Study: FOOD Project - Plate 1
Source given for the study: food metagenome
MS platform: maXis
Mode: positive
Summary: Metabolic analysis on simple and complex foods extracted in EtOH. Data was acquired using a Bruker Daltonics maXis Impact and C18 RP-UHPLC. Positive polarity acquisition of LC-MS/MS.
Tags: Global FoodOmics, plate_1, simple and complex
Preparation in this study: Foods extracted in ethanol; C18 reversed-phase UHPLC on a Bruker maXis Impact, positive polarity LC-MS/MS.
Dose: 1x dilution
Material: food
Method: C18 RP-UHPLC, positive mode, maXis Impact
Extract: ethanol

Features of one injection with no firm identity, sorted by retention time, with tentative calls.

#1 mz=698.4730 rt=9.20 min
[146.982 10000] C2H5NaO4P+
[698.473 7734] precursor
[639.400 5537] C33H61NaO8P+ (C3H9N lost)
[515.407 5430] C31H56NaO4+
[493.426 4431]
[640.404 2186]
[516.410 1913]
[494.430 1395]
[86.097 823] C5H12N+
[164.993 643] C2H7NaO5P+
[385.176 522] C17H31NaO6P+
[183.175 421] C12H23O+
[641.408 346]
Which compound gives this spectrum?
Likely formula C36H70NO8P ([M+Na]+, ion C36H70NNaO8P+).

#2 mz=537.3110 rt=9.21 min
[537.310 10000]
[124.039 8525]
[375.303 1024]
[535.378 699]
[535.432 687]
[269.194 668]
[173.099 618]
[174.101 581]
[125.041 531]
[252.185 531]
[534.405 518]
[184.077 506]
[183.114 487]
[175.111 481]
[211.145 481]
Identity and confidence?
Best ion formula, uncertain: C31H47NaO4P+. This ion alone may not settle the call.

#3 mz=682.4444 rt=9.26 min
[184.074 10000] C5H15NO4P+
[185.077 3647]
[186.078 2676]
[164.009 2206]
[541.425 1354]
[519.441 1335] C33H59O4+
[682.445 1245] precursor
[120.966 1201]
[545.457 953] C35H61O4+
[639.398 917]
[679.501 911]
[542.426 623]
[520.445 575]
[187.083 535]
[640.404 471]
[679.428 340]
Annotation?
Best ion formula, uncertain: C37H65NO8P+.

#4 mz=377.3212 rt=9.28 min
[375.375 10000]
[157.102 9663] C12H13+
[377.322 6230] precursor
[159.118 5391] C12H15+
[252.187 1613] C19H24+•
[251.179 1315] C19H23+
[197.132 1277]
[253.194 1072]
[211.148 1016] C16H19+
[237.164 933] C18H21+
[142.078 919]
[149.132 891]
[135.116 839]
[155.086 802] C12H11+
[123.118 760] C9H15+
[223.149 755] C17H19+
[183.116 737]
[145.100 704]
[375.307 695]
[81.070 685] C6H9+
[158.106 685]
[171.116 676]
Annotation?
Best ion formula, uncertain: C28H41+.

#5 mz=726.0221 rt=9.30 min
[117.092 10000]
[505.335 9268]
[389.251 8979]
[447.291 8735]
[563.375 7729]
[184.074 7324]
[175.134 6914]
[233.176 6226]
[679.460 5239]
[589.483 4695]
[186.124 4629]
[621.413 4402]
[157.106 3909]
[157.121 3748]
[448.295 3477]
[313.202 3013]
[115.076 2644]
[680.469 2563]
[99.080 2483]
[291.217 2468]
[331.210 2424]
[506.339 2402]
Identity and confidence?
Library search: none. No formula scored well. Low-mass fragments fit 117.092 C6H13O2+, 115.076 C6H11O2+.

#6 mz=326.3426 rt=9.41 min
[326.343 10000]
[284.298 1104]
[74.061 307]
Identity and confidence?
The ion is C21H44NO+. A better scan would help confirm this.

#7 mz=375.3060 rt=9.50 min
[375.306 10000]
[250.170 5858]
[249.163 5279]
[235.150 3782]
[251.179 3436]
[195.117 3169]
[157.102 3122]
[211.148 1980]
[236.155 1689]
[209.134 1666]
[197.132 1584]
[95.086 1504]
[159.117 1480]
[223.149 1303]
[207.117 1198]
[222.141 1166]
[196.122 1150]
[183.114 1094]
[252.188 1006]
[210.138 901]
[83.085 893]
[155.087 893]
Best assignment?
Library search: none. No formula scored well. Low-mass fragments fit 159.117 C12H15+, 157.102 C12H13+, 95.086 C7H11+, 83.085 C6H11+.

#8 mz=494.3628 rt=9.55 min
[494.363 10000] precursor
[424.285 1032] C27H38NO3+ (C5H10 lost)
[370.238 660] C23H32NO3+
[476.354 540] C32H46NO2+ (H2O lost)
[216.103 422] C13H14NO2+
[369.232 343] C23H31NO3+•
[274.144 310] C16H20NO3+
[425.291 310]
[260.129 293] C15H18NO3+
[477.357 285]
[410.270 250] C26H36NO3+ (C6H12 lost)
[246.114 170] C14H16NO3+
[371.240 117]
[368.221 115]
[491.320 112]
[330.208 92] C20H28NO3+
[261.135 86]
[316.189 80]
[226.183 80]
[180.174 80] C12H22N+
[288.163 79]
[275.150 79]
Which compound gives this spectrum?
Best ion formula, uncertain: C32H48NO3+.
